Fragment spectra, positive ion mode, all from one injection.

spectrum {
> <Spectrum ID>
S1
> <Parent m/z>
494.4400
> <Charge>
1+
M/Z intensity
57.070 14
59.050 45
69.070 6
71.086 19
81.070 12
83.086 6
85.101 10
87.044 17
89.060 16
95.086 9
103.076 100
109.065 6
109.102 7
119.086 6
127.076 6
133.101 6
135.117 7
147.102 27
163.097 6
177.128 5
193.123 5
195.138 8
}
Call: Likely formula C27H56O6 ([M+NH4]+, ion C27H60NO6+). Estimated probability 0.77. It comes off at 6.2 min.
Ranked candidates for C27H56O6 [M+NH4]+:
- CCCCCCCCCCCCCCCCOCCOCCOCCOCCOCCOC (0.35)
- CCCCCCCCCCCCCCCCOCC(COCCOCCOCCOC)OC (in silico) (0.03)
- something else (0.62)
Peak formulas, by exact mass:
- 195.138 C12H19O2+
- 193.123 C12H17O2+
- 177.128 C12H17O+
- 163.097 C7H15O4+
- 147.102 C7H15O3+
- 135.117 C10H15+
- 127.076 C7H11O2+
- 119.086 C9H11+
- 109.102 C8H13+
- 109.065 C7H9O+
- 103.076 C5H11O2+
- 95.086 C7H11+
- 87.044 C4H7O2+
- 85.101 C6H13+
- 83.086 C6H11+
- 81.070 C6H9+
- 71.086 C5H11+
- 69.070 C5H9+
- 59.050 C3H7O+
- 57.070 C4H9+

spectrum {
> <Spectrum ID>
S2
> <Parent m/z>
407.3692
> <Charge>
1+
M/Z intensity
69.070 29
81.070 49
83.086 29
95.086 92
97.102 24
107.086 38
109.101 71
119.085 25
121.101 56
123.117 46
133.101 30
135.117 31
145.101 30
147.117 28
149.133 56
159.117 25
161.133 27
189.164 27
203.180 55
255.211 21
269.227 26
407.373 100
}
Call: Candidate ion formulas, none certain: C30H47+ (100% of fragment height). Under C30H47+: fragments: 269.227 C20H29+, 255.211 C19H27+, 203.180 C15H23+, 189.164 C14H21+, 161.133 C12H17+, 159.117 C12H15+, 149.133 C11H17+, 147.117 C11H15+, 145.101 C11H13+, 135.117 C10H15+, 123.117 C9H15+, 119.085 C9H11+, 109.101 C8H13+, 107.086 C8H11+, 97.102 C7H13+, 95.086 C7H11+, 83.086 C6H11+, 81.070 C6H9+, 69.070 C5H9+. It comes off at 6.2 min.

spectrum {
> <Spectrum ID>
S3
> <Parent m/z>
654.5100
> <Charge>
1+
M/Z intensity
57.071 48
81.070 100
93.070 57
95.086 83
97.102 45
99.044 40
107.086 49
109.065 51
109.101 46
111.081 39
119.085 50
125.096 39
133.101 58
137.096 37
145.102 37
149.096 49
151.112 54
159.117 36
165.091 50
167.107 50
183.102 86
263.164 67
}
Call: Candidate ion formulas, none certain: C41H68NO5+ (100% of fragment height). Top candidate: [M+NH4]+ of C41H64O5. Under C41H68NO5+: main product ions: 263.164 C16H23O3+, 183.102 C10H15O3+, 167.107 C10H15O2+, 165.091 C10H13O2+, 159.117 C12H15+, 151.112 C10H15O+, 149.096 C10H13O+, 145.102 C11H13+, 137.096 C9H13O+, 119.085 C9H11+, 111.081 C7H11O+, 109.101 C8H13+, 109.065 C7H9O+, 107.086 C8H11+, 99.044 C5H7O2+, 97.102 C7H13+, 95.086 C7H11+, 93.070 C7H9+, 81.070 C6H9+, 57.071 C4H9+. It comes off at 6.2 min.

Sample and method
Species: Homo sapiens
Mass spectrometer: Q Exactive
Preparation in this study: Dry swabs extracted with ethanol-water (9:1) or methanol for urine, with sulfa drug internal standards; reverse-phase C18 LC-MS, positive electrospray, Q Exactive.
Clinical group: healthy
Method: C18 positive ESI, Q Exactive
Extract: ethanol-water (9:1)
Material: anal region
Title: Amerindians UrbanizationGradient
Repository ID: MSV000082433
